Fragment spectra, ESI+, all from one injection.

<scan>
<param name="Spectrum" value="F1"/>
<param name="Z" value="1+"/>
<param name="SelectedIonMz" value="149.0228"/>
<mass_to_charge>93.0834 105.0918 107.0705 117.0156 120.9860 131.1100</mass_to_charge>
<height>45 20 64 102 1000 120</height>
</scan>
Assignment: Ion formula probably C8H5O3+. A better scan would help confirm this. Some main peaks are unassigned, so the spectrum may be mixed. Retention 1.0 min.

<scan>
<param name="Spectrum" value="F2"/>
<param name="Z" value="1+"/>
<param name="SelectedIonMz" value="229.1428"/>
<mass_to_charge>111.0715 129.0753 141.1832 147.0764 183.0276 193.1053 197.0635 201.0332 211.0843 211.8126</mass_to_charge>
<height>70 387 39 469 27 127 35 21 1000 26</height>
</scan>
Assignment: Ion formula probably C12H21O4+. A better scan would help confirm this. Some main peaks are unassigned, so the spectrum may be mixed. Retention 0.9 min.

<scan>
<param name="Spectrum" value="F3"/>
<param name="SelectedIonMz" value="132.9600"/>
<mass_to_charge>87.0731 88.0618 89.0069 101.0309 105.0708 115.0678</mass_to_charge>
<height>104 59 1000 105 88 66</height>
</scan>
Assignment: Likely inorganic or metal-containing ion. A better scan would help confirm this. Confidence 0.78. Retention 0.9 min.

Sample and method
Acquired on: LTQ Orbitrap Velos (Thermo Scientific)
Preparation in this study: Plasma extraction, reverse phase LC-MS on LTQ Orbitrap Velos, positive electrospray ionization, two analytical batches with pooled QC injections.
Run type: pooled QC
Project: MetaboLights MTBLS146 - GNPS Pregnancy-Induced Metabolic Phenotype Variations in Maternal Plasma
Keywords: Homo sapiens
